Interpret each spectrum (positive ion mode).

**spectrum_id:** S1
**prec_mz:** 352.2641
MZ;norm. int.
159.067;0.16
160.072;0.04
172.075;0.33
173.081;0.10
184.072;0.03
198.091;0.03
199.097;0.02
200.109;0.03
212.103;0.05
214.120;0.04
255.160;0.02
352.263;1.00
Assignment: Tentatively 2-pentadeca-6,9-dienyl-1H-quinolin-4-one, CCCCCC=CCC=CCCCCCc1cc(=O)c2ccccc2[nH]1 or a related isomer (C24H33NO, [M+H]+). Observed at 525 s.
Possible structures for C24H33NO [M+H]+ (probability): 2-pentadeca-6,9-dienyl-1H-quinolin-4-one, CCCCCC=CCC=CCCCCCc1cc(=O)c2ccccc2[nH]1 (0.56); something else (0.44)
Peak formulas, by exact mass: 352.263 precursor; 214.120 C14H16NO+; 198.091 C13H12NO+; 172.075 C11H10NO+

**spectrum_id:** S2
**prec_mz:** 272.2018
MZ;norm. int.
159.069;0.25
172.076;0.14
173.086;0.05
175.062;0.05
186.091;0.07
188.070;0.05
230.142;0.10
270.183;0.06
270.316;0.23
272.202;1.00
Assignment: Likely formula C18H25NO ([M+H]+, ion C18H26NO+). Observed at 550 s.

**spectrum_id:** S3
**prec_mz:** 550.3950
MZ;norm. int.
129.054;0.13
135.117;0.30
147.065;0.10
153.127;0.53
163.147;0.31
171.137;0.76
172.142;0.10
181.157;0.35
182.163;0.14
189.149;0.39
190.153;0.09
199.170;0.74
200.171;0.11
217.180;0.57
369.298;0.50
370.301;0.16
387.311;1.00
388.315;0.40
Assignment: Tentatively CCCCCCCCCCCC(CC(=O)OC(CCCCC)CC(=O)O)OC1OC(C)C(O)C(O)C1O or a related isomer (C28H52O9, [M+NH4]+). Observed at 567 s.
Peak formulas, by exact mass: 387.311 C22H43O5+; 369.298 C22H41O4+; 217.180 C12H25O3+; 199.170 C12H23O2+; 189.149 C10H21O3+; 181.157 C12H21O+; 171.137 C10H19O2+; 163.147 C12H19+; 153.127 C10H17O+; 147.065 C6H11O4+; 135.117 C10H15+; 129.054 C6H9O3+

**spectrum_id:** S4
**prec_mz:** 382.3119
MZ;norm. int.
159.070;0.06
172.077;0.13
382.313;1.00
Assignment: The ion is C26H40NO+. A better scan would help confirm this. Observed at 616 s.

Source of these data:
Study organism: Mus musculus
Mass spectrometer: maXis 4G
Material: microbial isolate extract
Study: Subset of metabolome from diseased human lung for protocol example
Tags: diseased human lung metabolome
Repository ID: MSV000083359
